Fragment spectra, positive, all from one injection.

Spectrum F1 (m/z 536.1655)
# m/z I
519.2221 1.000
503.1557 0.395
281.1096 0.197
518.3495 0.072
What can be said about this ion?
Reads as siloxane background ion. This scan alone may not settle the call. Observed at 0.1 min.

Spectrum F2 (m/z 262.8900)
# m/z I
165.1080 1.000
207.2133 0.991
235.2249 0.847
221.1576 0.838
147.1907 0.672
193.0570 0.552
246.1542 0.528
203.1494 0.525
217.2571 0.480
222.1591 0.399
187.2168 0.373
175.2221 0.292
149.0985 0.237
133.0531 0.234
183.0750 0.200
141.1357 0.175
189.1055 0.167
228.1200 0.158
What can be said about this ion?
Reads as inorganic or metal-containing ion. This scan alone may not settle the call. Observed at 0.6 min.

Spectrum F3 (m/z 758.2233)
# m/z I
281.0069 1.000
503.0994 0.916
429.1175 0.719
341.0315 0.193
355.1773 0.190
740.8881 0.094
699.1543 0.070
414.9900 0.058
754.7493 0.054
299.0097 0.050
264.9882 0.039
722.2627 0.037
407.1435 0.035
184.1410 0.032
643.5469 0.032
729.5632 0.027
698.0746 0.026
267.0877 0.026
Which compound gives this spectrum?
Reads as siloxane background ion. This scan alone may not settle the call. Observed at 0.4 min.

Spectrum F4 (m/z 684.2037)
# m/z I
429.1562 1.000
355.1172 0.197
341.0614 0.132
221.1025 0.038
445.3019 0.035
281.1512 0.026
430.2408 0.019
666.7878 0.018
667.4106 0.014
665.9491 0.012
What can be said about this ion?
Reads as siloxane background ion. This scan alone may not settle the call. Observed at 0.3 min.

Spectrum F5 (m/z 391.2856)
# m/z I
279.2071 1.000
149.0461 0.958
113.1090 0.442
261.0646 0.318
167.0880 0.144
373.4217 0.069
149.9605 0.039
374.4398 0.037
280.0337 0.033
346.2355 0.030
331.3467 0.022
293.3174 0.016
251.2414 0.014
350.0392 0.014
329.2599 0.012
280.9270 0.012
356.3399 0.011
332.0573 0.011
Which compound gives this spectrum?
Reads as siloxane background ion. Observed at 2.1 min.

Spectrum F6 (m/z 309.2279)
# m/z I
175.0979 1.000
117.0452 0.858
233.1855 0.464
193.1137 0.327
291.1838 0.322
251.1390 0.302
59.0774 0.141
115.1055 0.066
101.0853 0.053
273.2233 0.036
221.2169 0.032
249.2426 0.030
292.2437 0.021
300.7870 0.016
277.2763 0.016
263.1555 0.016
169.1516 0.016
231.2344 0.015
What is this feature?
Best ion formula, uncertain: C15H33O6+. This scan alone may not settle the call. Some main peaks are unassigned, so the spectrum may be mixed. Observed at 5.0 min.

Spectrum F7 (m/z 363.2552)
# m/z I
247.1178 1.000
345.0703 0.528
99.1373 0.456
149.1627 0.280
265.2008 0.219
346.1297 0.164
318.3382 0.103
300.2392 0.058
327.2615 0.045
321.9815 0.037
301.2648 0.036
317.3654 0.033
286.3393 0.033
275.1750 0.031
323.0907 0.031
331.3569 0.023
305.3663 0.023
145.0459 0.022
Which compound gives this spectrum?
Best ion formula, uncertain: C22H35O4+. This scan alone may not settle the call. Some main peaks are unassigned, so the spectrum may be mixed. Observed at 0.3 min.

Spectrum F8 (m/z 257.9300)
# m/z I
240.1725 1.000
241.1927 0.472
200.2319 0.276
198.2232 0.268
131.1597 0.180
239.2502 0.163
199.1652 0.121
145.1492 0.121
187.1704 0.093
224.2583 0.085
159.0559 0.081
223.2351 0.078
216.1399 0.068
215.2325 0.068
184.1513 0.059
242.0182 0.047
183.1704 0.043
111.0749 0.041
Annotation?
Reads as inorganic or metal-containing ion. This scan alone may not settle the call. Observed at 0.2 min.

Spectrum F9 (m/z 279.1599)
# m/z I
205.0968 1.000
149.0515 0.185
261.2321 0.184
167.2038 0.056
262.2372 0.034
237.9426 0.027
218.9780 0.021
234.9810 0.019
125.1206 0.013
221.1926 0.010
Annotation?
Composition C16H23O4+; not identified further. This scan alone may not settle the call. Some main peaks are unassigned, so the spectrum may be mixed. Observed at 2.2 min.

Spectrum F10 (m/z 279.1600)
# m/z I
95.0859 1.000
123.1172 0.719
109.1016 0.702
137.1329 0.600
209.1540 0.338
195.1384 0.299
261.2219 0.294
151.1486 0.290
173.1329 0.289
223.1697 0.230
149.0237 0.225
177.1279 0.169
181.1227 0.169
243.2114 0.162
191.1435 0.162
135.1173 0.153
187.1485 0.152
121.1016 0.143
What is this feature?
Low-mass fragments fit 173.1329 C13H17+, 151.1486 C11H19+, 137.1329 C10H17+, 135.1173 C10H15+, 123.1172 C9H15+, 121.1016 C9H13+, 109.1016 C8H13+, 95.0859 C7H11+. Tentative formulas, best first: C16H23O4+ (score 0.38, explains 91%). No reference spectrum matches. Observed at 10.2 min.

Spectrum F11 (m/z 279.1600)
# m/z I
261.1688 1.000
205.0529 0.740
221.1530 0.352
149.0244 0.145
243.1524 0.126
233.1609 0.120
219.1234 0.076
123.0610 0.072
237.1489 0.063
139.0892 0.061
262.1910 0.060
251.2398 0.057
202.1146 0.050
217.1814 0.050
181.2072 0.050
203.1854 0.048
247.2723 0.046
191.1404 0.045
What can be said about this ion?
Best ion formula, uncertain: C16H23O4+. This scan alone may not settle the call. Some main peaks are unassigned, so the spectrum may be mixed. Observed at 4.6 min.

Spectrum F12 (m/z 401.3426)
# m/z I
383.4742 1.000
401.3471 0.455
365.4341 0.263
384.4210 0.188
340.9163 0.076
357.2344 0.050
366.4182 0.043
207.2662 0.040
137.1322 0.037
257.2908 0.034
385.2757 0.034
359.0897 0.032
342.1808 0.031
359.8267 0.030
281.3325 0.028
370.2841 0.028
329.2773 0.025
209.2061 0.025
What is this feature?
Best ion formula, uncertain: C27H45O2+. This scan alone may not settle the call. Some main peaks are unassigned, so the spectrum may be mixed. Observed at 1.7 min.

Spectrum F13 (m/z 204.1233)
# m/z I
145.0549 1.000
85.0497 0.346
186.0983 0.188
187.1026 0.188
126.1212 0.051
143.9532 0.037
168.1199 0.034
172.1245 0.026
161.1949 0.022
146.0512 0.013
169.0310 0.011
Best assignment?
Composition C9H18NO4+; not identified further. This scan alone may not settle the call. Some main peaks are unassigned, so the spectrum may be mixed. Observed at 2.8 min.

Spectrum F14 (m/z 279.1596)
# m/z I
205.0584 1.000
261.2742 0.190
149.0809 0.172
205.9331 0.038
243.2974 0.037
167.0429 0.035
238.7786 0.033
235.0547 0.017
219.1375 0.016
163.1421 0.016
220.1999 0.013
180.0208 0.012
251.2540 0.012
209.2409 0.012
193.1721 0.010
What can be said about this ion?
Composition C16H23O4+; not identified further. This scan alone may not settle the call. Some main peaks are unassigned, so the spectrum may be mixed. Observed at 0.1 min.

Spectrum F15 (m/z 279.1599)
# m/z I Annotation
205.0871 1.000 C12H13O3+
149.1793 0.191
261.2003 0.170
237.9877 0.061
167.1947 0.045
205.7920 0.041
262.0317 0.025
135.0415 0.024
219.2779 0.021
233.1600 0.019
137.1406 0.019
221.1913 0.016
234.2639 0.013
235.0122 0.013
193.1969 0.011
220.1398 0.010
Annotation?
Ion C16H23O4+, likely [M+H]+ of C16H22O4; structure open. This scan alone may not settle the call. Observed at 1.2 min.
Structure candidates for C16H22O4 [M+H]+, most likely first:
Dibutyl phthalate, CCCCOC(=O)c1ccccc1C(=O)OCCCC, p=0.30
Diisobutyl phthalate, CC(C)COC(=O)c1ccccc1C(=O)OCC(C)C, p=0.05
other, p=0.65

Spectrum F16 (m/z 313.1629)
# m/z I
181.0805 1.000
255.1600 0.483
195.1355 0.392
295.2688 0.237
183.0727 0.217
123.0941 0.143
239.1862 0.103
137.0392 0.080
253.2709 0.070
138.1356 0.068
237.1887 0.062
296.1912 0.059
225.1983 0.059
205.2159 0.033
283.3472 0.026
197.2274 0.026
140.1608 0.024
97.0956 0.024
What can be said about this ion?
Best ion formula, uncertain: C14H26NaO6+. This scan alone may not settle the call. Observed at 4.0 min.

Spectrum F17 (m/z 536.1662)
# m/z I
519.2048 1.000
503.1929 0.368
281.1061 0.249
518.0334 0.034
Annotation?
Reads as siloxane background ion. This scan alone may not settle the call. Observed at 1.2 min.

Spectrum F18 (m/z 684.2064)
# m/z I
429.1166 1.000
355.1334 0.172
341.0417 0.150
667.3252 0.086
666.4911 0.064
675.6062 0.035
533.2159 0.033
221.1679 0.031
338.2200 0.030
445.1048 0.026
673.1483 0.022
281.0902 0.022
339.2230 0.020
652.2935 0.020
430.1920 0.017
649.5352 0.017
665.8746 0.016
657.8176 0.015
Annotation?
Reads as siloxane background ion. This scan alone may not settle the call. Observed at 2.5 min.

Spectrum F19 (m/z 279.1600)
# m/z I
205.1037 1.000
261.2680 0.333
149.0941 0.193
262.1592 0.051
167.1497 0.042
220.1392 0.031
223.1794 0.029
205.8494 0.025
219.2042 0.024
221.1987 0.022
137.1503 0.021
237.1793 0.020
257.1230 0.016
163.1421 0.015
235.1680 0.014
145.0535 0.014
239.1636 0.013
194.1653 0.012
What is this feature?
Best ion formula, uncertain: C16H23O4+. This scan alone may not settle the call. Some main peaks are unassigned, so the spectrum may be mixed. Observed at 3.6 min.

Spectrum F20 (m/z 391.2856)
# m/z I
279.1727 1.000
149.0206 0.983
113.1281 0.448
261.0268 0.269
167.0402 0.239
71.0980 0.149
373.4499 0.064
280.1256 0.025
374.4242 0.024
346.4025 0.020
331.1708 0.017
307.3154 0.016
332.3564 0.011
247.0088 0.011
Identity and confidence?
Ion C24H39O4+, likely [M+H]+ of C24H38O4; structure open. Some main peaks are unassigned, so the spectrum may be mixed. Observed at 1.1 min.

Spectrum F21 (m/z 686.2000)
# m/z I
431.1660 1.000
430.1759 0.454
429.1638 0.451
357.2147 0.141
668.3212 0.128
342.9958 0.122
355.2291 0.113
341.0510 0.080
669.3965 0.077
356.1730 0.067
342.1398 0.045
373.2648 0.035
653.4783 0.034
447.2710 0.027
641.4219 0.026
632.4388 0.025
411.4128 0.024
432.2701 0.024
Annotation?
Reads as siloxane background ion. This scan alone may not settle the call. Observed at 0.5 min.

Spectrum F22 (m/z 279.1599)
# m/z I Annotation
149.0234 1.000 C8H5O3+
111.1170 0.396 C8H15+
95.0857 0.339 C7H11+
109.1013 0.265 C8H13+
149.0598 0.224 C9H9O2+
123.1171 0.188 C9H15+
121.1014 0.132 C9H13+
135.1170 0.111 C10H15+
279.1563 0.092 C16H23O4+ (precursor)
107.0857 0.088 C8H11+
137.1328 0.081 C10H17+
261.1863 0.079
123.0806 0.079 C8H11O+
163.1118 0.078 C11H15O+
137.0961 0.075 C9H13O+
151.1484 0.065 C11H19+
139.1118 0.065 C9H15O+
149.1328 0.063 C11H17+
What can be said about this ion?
Ion C16H23O4+, likely [M+H]+ of C16H22O4; structure open. Observed at 9.2 min.
Structure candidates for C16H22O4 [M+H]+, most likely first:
Dibutyl phthalate, CCCCOC(=O)c1ccccc1C(=O)OCCCC, p=0.20
Diisobutyl phthalate, CC(C)COC(=O)c1ccccc1C(=O)OCC(C)C, p=0.08
Octyl hydrogen phthalate, CCCCCCCCOC(=O)c1ccccc1C(=O)O, p=0.07
MEHP, CCCCC(CC)COC(=O)c1ccccc1C(=O)O, p=0.05
other, p=0.60

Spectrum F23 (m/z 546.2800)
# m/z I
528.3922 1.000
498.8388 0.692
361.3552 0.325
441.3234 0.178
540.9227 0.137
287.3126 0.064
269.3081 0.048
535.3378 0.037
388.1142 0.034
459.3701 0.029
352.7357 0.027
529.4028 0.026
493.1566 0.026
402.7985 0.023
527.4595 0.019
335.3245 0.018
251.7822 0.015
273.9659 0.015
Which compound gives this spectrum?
Composition C26H45NO9P+; not identified further. This scan alone may not settle the call. Some main peaks are unassigned, so the spectrum may be mixed. Observed at 13.0 min.

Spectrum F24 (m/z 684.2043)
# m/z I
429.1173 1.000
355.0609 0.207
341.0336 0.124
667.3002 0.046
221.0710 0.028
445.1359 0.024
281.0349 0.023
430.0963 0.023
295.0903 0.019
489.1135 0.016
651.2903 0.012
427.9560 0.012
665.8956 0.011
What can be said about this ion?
Reads as siloxane background ion. This scan alone may not settle the call. Observed at 1.4 min.

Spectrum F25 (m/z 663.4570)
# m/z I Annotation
495.2658 1.000 C30H40O4P+
551.3282 0.789 C34H48O4P+
607.3906 0.248 C38H56O4P+
439.2035 0.127 C26H32O4P+
103.8520 0.015
204.1663 0.014
498.1253 0.013
407.3167 0.012
411.2803 0.011
660.7462 0.011
325.8801 0.011
567.4937 0.011
What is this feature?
Likely Tris(2,4-di-tert-butylphenyl)phosphate, CC(C)(C)c1ccc(OP(=O)(Oc2ccc(C(C)(C)C)cc2C(C)(C)C)Oc2ccc(C(C)(C)C)cc2C(C)(C)C)c(C(C)(C)C)c1 (C42H63O4P, [M+H]+). Observed at 0.3 min.
Structure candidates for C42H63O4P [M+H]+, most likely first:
Tris(2,4-di-tert-butylphenyl)phosphate, CC(C)(C)c1ccc(OP(=O)(Oc2ccc(C(C)(C)C)cc2C(C)(C)C)Oc2ccc(C(C)(C)C)cc2C(C)(C)C)c(C(C)(C)C)c1, p=0.80
tris(3,5-ditert-butylphenyl) phosphate, CC(C)(C)c1cc(OP(=O)(Oc2cc(C(C)(C)C)cc(C(C)(C)C)c2)Oc2cc(C(C)(C)C)cc(C(C)(C)C)c2)cc(C(C)(C)C)c1, p=0.04
other, p=0.16

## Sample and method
Species: Mus musculus; MERS coronavirus
Instrument: LTQ Orbitrap Velos
Sample metadata: dose: 5x10^4 pfu; material: lung; treatment: icMERS-CoV MA1 infection, 5x10^4 pfu; strain: C57BL/6J-hDPP4; time: day 2; method: lipidomics LC-MS/MS positive mode, LTQ Orbitrap Velos, HSS T3
Dataset: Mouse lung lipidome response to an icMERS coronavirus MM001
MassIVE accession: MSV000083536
